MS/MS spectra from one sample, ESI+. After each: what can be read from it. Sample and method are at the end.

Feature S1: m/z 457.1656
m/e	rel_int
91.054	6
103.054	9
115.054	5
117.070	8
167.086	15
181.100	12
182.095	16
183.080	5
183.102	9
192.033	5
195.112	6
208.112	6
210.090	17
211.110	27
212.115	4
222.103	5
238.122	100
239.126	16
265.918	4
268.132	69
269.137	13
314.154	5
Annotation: Fragments with one fitting formula: 117.070 C9H9+, 115.054 C9H7+, 103.054 C8H7+, 91.054 C7H7+. Retention 6.1 min.

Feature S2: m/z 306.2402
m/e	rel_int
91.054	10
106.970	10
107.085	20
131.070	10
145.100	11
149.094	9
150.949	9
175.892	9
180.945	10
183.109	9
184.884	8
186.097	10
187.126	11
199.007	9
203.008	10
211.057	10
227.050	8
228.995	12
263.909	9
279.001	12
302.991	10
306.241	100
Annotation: Best ion formula, uncertain: C19H32NO2+. A better scan would help confirm this. Retention 6.1 min.

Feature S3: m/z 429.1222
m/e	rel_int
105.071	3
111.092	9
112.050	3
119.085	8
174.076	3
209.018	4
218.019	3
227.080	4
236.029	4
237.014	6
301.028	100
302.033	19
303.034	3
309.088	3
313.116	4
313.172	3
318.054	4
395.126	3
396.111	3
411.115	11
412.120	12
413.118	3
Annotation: Likely formula C17H18F6N2O4 ([M+H]+, ion C17H19F6N2O4+). Class: Benzene and substituted derivatives. Retention 6.2 min.
Possible structures for C17H18F6N2O4 [M+H]+ (probability): 0.07 O=C(NCC1(O)C=CNCC1)c1cc(OCC(F)(F)F)ccc1OCC(F)(F)F (in silico) | 0.05 O=C(NC1CCCCC1=NO)c1cc(OCC(F)(F)F)ccc1OCC(F)(F)F (in silico) | 0.05 O=C(NCC1CCCC=[N+]1[O-])c1cc(OCC(F)(F)F)ccc1OCC(F)(F)F (in silico) | 0.83 other
Assigned peaks: m/z 111.092 C6H11N2+ | m/z 237.014 C9H5F4O3+ | m/z 411.115 C17H17F6N2O3+

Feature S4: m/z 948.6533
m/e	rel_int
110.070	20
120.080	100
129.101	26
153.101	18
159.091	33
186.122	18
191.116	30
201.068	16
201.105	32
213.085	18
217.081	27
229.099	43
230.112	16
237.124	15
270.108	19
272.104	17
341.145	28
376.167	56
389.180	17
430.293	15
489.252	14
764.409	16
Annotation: Best ion formula, uncertain: C52H90N3O12+. This ion alone may not settle the call. Retention 6.3 min.
Assigned peaks: m/z 110.070 C5H8N3+ | m/z 153.101 C8H13N2O+ | m/z 159.091 C10H11N2+ | m/z 186.122 C8H16N3O2+ | m/z 191.116 C11H15N2O+ | m/z 201.068 C16H9+ | m/z 213.085 C9H13N2O4+ | m/z 217.081 C8H13N2O5+ | m/z 229.099 C18H13+ | m/z 230.112 C9H16N3O4+ | m/z 270.108 C11H16N3O5+ | m/z 272.104 C19H14NO+ | m/z 389.180 C18H29O9+ | m/z 430.293 C26H40NO4+

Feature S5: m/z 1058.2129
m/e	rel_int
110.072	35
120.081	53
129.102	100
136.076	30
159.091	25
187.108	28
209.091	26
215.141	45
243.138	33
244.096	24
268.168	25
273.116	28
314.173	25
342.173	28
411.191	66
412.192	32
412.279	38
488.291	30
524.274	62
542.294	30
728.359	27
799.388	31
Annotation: No confident match or formula. Retention 6.3 min.

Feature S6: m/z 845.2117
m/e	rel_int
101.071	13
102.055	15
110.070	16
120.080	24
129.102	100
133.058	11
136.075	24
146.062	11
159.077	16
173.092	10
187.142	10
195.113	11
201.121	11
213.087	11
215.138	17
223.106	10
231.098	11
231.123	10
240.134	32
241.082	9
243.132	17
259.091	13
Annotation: Fragments with one fitting formula: 102.055 C4H8NO2+, 101.071 C4H9N2O+. Retention 6.4 min.

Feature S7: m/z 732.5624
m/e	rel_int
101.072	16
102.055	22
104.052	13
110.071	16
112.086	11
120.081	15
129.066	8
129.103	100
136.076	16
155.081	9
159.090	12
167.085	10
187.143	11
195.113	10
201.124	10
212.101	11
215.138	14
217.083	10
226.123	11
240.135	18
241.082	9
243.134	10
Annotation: Fragments with one fitting formula: 136.076 C8H10NO+, 102.055 C4H8NO2+, 101.072 C4H9N2O+. Often a marker: 136.076 (tyrosine immonium); isomers are possible. Retention 6.4 min.

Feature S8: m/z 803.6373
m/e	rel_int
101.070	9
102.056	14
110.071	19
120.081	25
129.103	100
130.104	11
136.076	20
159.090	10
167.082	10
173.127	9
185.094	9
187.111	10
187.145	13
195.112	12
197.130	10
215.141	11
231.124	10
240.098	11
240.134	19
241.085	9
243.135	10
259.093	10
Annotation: Fragments with one fitting formula: 136.076 C8H10NO+, 101.070 C4H9N2O+. Often a marker: 136.076 (tyrosine immonium); isomers are possible. Retention 6.4 min.

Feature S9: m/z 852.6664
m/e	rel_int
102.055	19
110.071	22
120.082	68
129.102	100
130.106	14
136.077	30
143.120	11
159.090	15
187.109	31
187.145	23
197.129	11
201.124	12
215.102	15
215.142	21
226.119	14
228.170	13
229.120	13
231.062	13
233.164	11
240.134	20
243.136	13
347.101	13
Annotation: Fragments with one fitting formula: 102.055 C4H8NO2+. Retention 6.4 min.

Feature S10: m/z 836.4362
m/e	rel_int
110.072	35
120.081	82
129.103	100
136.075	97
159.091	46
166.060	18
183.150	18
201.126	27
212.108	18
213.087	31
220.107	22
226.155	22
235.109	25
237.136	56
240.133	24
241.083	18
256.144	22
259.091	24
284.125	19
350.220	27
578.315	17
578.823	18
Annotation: Unknown. Retention 6.4 min.

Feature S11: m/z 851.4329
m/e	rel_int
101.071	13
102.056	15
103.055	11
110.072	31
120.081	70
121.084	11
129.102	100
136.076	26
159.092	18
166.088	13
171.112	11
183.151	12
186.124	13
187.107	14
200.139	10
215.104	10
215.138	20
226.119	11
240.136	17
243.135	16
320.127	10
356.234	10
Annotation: Fragments with one fitting formula: 103.055 C8H7+, 101.071 C4H9N2O+. Retention 6.4 min.

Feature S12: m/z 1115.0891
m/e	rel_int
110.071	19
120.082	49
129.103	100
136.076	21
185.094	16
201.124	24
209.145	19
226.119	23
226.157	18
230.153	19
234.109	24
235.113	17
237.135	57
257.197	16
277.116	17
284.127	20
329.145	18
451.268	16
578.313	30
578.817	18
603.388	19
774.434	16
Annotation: Fragments with one fitting formula: 136.076 C8H10NO+. Often a marker: 136.076 (tyrosine immonium); isomers are possible. Retention 6.4 min.

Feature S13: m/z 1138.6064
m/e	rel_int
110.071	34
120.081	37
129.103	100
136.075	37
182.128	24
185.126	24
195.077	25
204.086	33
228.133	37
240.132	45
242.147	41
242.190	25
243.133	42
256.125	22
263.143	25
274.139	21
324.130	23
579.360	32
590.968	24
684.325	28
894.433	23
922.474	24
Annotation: Unassigned. Retention 6.4 min.

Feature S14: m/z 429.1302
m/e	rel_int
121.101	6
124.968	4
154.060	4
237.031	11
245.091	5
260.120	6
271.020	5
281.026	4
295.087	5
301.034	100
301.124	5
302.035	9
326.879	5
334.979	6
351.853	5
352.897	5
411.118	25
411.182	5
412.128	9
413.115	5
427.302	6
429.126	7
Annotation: Precursor loses H2O to 411.118. Fragments with one fitting formula: 121.101 C9H13+. Retention 6.5 min.

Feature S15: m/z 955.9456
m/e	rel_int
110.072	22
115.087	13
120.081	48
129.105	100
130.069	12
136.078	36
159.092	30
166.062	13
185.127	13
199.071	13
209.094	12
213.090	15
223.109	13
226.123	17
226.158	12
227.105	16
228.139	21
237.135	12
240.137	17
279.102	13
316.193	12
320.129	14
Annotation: Fragments with one fitting formula: 115.087 C5H11N2O+. Retention 6.5 min.

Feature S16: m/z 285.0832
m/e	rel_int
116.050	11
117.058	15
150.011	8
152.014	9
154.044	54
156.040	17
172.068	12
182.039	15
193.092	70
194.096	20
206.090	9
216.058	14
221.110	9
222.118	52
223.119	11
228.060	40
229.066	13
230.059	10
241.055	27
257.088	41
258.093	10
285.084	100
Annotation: Precursor loses CO to 257.088, C5H7NO3 to 156.040. Fragments with one fitting formula: 116.050 C8H6N+. Retention 6.5 min.

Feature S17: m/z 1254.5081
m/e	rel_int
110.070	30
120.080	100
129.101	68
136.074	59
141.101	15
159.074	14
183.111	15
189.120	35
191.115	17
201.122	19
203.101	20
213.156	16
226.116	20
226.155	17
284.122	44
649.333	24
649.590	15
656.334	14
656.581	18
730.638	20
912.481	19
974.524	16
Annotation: Unknown. Retention 6.5 min.

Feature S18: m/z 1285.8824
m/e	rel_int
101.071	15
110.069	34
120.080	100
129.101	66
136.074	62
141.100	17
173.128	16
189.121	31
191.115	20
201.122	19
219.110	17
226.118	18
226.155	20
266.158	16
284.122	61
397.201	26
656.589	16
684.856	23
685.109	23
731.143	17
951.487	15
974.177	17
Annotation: Fragments with one fitting formula: 101.071 C4H9N2O+. Retention 6.5 min.

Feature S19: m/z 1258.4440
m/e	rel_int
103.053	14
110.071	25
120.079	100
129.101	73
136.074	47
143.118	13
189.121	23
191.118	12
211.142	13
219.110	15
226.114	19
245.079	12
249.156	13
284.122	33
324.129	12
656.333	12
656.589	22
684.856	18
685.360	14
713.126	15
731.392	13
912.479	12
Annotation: Fragments with one fitting formula: 103.053 C8H7+. Retention 6.5 min.

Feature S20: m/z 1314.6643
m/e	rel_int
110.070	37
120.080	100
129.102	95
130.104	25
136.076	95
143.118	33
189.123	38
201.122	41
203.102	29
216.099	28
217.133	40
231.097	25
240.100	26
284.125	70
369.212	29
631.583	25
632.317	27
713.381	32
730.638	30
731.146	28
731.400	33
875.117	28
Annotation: Fragments with one fitting formula: 136.076 C8H10NO+. Often a marker: 136.076 (tyrosine immonium); isomers are possible. Retention 6.6 min.

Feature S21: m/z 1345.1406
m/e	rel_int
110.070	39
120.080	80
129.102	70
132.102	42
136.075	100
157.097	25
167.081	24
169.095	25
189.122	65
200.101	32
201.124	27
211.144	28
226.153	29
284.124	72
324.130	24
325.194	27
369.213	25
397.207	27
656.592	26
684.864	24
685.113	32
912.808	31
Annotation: No annotation. Retention 6.6 min.

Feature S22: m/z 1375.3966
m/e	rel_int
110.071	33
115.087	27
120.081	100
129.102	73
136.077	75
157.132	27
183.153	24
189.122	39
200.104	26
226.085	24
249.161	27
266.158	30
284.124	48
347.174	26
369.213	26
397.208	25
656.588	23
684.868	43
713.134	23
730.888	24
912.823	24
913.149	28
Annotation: Fragments with one fitting formula: 115.087 C5H11N2O+. Retention 6.6 min.

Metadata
Organism: Homo sapiens
Instrument: maXis
Material: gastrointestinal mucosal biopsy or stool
Method: aqueous extract, maXis
Title: Human dataset
